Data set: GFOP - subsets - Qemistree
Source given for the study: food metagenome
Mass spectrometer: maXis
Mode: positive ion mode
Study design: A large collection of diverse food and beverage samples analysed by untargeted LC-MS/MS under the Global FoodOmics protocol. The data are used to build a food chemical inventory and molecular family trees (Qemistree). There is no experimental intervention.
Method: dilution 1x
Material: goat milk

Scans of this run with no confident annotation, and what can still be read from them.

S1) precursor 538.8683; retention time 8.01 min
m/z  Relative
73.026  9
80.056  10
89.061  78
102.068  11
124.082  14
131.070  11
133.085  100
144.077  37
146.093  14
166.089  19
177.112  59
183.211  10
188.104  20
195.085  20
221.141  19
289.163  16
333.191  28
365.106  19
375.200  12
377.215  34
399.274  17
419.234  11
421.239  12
Small ions: 146.093 C5H12N3O2+, 131.070 C6H11O3+.

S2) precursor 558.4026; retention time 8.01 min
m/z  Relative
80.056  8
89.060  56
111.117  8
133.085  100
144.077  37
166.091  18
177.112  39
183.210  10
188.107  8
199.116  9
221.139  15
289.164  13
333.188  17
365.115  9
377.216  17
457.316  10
Small ions: 111.117 C8H15+, 89.060 C4H9O2+. Commonly read as 89.060 (polyethylene glycol unit), though other structures fit.

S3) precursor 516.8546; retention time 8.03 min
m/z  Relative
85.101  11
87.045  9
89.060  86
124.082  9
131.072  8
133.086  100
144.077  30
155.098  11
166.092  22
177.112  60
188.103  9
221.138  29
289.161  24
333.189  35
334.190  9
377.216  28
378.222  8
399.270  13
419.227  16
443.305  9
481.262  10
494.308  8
Small ions: 144.077 C5H10N3O2+, 133.086 C6H13O3+, 89.060 C4H9O2+, 87.045 C4H7O2+, 85.101 C6H13+. Commonly read as 133.086 (polyethylene glycol unit), 89.060 (polyethylene glycol unit), though other structures fit.

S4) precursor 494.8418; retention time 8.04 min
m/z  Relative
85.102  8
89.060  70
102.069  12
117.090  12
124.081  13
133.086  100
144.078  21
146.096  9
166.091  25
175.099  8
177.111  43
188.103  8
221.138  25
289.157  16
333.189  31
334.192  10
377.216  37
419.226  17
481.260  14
Small ions: 146.096 C10H12N+, 133.086 C6H13O3+, 89.060 C4H9O2+, 85.102 C6H13+. Commonly read as 133.086 (polyethylene glycol unit), 89.060 (polyethylene glycol unit), though other structures fit.

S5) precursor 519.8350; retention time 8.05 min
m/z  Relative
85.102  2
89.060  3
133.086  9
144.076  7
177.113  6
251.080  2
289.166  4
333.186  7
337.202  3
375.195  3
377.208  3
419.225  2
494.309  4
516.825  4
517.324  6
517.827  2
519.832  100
Small ions: 144.076 C5H10N3O2+, 133.086 C6H13O3+, 89.060 C4H9O2+. Commonly read as 133.086 (polyethylene glycol unit), 89.060 (polyethylene glycol unit), though other structures fit.

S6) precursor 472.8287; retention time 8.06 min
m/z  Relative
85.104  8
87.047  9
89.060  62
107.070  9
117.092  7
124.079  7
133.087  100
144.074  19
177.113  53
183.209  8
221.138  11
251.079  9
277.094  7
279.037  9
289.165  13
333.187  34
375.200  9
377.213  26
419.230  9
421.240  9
Small ions: 133.087 C6H13O3+, 107.070 C4H11O3+, 89.060 C4H9O2+. Commonly read as 133.087 (polyethylene glycol unit), 89.060 (polyethylene glycol unit), though other structures fit.

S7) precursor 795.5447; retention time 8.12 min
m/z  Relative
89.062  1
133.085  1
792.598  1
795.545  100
Composition C39H80NaO14+; not identified further. This ion alone may not settle the call.

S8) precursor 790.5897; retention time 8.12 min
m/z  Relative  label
85.102  7  C6H13+
87.043  3
89.060  46  C4H9O2+
97.100  3
99.117  4  C7H15+
111.118  5  C8H15+
113.131  5
117.091  11  C6H13O2+
125.134  5
127.148  5  C9H19+
131.073  6
133.086  100  C6H13O3+
134.089  8
135.100  5
141.166  4
161.115  4
175.097  4
177.113  69  C8H17O4+
178.113  4
183.211  17  C13H27+
184.074  10
221.140  18
227.236  11  C15H31O+
265.164  8  C12H25O6+
271.262  21
272.269  4
309.193  7
315.288  11  C19H39O3+
353.222  3
365.106  5
547.332  3
591.355  6
773.562  26  C39H81O14+ (NH3 lost)
774.560  14  C38H80NO14+ (CH4 lost)
775.558  5
790.590  85  C39H84NO14+ precursor
Likely formula C39H80O14 ([M+NH4]+, ion C39H84NO14+). Likely class: Organooxygen compounds. Confidence 0.90.
Possible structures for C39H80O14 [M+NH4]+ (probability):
- CCCCCCCCCCCCCOCCOCCOCCOCCOCCOCCOCCOCCOCCOCCOCCOCCOCCO 0.37
- CC(C)CCCCCCCCCCOCCOCCOCCOCCOCCOCCOCCOCCOCCOCCOCCOCCOCCO 0.06
- other 0.57
